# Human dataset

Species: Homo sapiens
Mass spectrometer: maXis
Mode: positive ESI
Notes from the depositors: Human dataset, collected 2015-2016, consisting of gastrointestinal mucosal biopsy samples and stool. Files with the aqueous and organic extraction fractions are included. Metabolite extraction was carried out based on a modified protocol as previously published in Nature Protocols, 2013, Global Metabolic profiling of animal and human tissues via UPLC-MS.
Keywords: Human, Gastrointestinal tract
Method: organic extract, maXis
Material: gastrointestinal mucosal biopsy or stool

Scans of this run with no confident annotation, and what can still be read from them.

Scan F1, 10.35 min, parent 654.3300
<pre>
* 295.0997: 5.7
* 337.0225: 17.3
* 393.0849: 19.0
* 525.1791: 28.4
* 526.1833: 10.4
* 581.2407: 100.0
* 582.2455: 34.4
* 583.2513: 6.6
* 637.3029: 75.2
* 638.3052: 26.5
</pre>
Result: Best ion formula, uncertain: C33H54NO8P2+. This spectrum alone may not be enough to confirm it. Confidence 0.56.
Fragment ions: 393.0849 = C15H23O8P2+; 525.1791 = C25H35O8P2+ (loss of C8H19N); 581.2407 = C29H43O8P2+ (loss of C4H11N); 637.3029 = C33H51O8P2+ (loss of NH3)

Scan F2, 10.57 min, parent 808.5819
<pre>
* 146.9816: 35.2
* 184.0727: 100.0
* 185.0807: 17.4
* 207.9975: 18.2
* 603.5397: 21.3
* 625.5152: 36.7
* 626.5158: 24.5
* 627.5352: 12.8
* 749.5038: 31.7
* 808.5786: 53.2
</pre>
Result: Likely the lipid PC 38:5 (C46H82NO8P, [M+H]+). Confidence 0.74.
Fragment ions: 185.0807 = C9H13O4+; 627.5352 = C41H71O4+ (loss of C5H12NO4P); 808.5786 = C46H83NO8P+ precursor

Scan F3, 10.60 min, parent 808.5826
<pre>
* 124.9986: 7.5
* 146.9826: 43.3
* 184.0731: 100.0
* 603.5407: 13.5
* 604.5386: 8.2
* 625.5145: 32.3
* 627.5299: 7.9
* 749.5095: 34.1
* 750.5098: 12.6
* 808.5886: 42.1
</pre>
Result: A weak lead: PC 38:5, C46H82NO8P, [M+H]+. A better scan would help confirm this. Confidence 0.69.
Fragment ions: 124.9986 = C2H6O4P+; 604.5386 = C35H75NO4P+; 749.5095 = C43H74O8P+ (loss of C3H9N); 808.5886 = C46H83NO8P+ precursor

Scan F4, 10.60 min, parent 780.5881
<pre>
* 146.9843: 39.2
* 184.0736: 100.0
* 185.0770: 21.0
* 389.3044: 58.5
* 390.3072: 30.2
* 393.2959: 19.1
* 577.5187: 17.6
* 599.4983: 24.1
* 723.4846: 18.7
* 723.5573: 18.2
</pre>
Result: Best ion formula, uncertain: C45H83NO7P+. Class: Glycerophospholipids. Confidence 0.74.
Fragment ions: 146.9843 = C4H4O4P+; 389.3044 = C25H41O3+; 577.5187 = C37H69O4+

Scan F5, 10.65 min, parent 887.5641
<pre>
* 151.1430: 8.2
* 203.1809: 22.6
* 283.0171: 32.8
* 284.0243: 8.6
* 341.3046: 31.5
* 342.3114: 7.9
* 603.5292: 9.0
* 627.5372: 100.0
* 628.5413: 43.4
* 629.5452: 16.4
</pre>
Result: A weak lead: PI 38:4, C47H83O13P, [M+H]+. A better scan would help confirm this. Confidence 0.69.
Fragment ions: 203.1809 = C15H23+; 283.0171 = C15H8O4P+; 341.3046 = C21H41O3+; 627.5372 = C41H71O4+

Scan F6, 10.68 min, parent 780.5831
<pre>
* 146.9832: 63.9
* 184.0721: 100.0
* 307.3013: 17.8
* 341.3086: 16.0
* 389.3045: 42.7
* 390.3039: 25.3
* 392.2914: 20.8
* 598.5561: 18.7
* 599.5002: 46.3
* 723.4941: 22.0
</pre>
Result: Best ion formula, uncertain: C45H83NO7P+. A better scan would help confirm this. Confidence 0.72.
Fragment ions: 146.9832 = C4H4O4P+; 307.3013 = C21H39O+; 389.3045 = C25H41O3+; 392.2914 = C20H43NO4P+; 598.5561 = C40H72NO2+ (loss of C5H11O5P)

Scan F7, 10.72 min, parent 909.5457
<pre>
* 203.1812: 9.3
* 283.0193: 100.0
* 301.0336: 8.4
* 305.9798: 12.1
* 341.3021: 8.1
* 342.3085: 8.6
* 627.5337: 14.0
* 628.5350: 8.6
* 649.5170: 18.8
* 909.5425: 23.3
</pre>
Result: Likely the lipid PI 38:4 (C47H83O13P, [M+Na]+). Confidence 0.74.
Fragment ions: 203.1812 = C15H23+; 909.5425 = C47H83NaO13P+ precursor

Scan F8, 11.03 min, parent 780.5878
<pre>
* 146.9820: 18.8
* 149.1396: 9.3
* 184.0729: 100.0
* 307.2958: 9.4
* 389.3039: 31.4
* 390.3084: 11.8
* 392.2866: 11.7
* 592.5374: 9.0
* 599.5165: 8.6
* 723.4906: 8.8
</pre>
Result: Best ion formula, uncertain: C45H83NO7P+. Confidence 0.80.
Fragment ions: 389.3039 = C25H41O3+

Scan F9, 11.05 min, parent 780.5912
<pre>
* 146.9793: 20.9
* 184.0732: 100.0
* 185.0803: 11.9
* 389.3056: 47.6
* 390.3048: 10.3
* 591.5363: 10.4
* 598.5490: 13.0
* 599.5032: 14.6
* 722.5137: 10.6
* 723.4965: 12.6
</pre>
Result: Best ion formula, uncertain: C45H83NO7P+. Class: Glycerophospholipids. Confidence 0.74.
Fragment ions: 185.0803 = C9H13O4+; 389.3056 = C25H41O3+; 591.5363 = C38H71O4+ (loss of C7H12NO3P); 599.5032 = C39H67O4+ (loss of C6H16NO3P); 722.5137 = C41H73NO7P+ (loss of C4H10)

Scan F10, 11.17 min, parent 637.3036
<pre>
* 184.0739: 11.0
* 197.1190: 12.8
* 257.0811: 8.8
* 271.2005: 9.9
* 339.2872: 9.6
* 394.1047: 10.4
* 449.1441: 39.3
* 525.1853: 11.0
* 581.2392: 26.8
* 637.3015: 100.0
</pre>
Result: Neutral losses: C4H8 to 581.2392.

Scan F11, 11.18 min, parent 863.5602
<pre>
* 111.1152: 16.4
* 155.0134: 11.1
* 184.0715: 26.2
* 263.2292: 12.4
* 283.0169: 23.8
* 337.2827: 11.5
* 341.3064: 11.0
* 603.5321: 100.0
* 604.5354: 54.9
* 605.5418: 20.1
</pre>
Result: Ion C45H84O13P+, likely [M+H]+ of C45H83O13P; structure open. Confidence 0.74.
Fragment ions: 283.0169 = C15H8O4P+; 341.3064 = C21H41O3+; 603.5321 = C39H71O4+

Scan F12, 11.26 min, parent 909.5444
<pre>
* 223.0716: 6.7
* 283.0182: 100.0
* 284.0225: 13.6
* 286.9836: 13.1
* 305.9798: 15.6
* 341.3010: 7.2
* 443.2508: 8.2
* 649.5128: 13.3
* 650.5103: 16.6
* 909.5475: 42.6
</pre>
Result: Likely the lipid PI 38:4 (C47H83O13P, [M+Na]+). Confidence 0.74.
Fragment ions: 283.0182 = C6H13NaO9P+; 909.5475 = C47H83NaO13P+ precursor

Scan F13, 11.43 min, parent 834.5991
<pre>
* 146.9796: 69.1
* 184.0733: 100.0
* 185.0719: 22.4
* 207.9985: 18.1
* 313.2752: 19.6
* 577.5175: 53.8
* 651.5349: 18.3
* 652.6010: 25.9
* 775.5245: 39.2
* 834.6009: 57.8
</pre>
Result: Ion C48H85NO8P+, likely [M+H]+ of C48H84NO8P; structure open. Confidence 0.74.
Fragment ions: 313.2752 = C19H37O3+; 577.5175 = C37H69O4+; 652.6010 = C44H78NO2+ (loss of C4H7O6P); 775.5245 = C45H76O8P+ (loss of C3H9N); 834.6009 = C48H85NO8P+ precursor

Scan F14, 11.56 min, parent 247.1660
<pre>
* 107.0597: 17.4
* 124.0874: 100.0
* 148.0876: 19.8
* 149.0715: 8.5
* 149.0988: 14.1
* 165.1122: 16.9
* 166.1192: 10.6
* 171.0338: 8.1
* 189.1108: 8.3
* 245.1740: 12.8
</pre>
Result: Best ion formula, uncertain: C12H19N6+. A better scan would help confirm this. Confidence 0.73.
Fragment ions: 107.0597 = C6H7N2+ (loss of C6H12N4); 124.0874 = C6H10N3+ (loss of C6H9N3); 148.0876 = C8H10N3+ (loss of C4H9N3); 165.1122 = C8H13N4+ (loss of C4H6N2)

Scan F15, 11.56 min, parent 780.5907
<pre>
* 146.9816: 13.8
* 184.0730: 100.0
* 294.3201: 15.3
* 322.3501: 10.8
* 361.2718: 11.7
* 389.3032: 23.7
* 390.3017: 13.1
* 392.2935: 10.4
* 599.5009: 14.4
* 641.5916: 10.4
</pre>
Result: Best ion formula, uncertain: C45H83NO7P+. Class: Glycerophospholipids. Confidence 0.74.
Fragment ions: 361.2718 = C23H37O3+; 389.3032 = C25H41O3+; 390.3017 = C24H40NO3+; 599.5009 = C39H67O4+ (loss of C6H16NO3P); 641.5916 = C43H77O3+ (loss of C2H6NO4P)
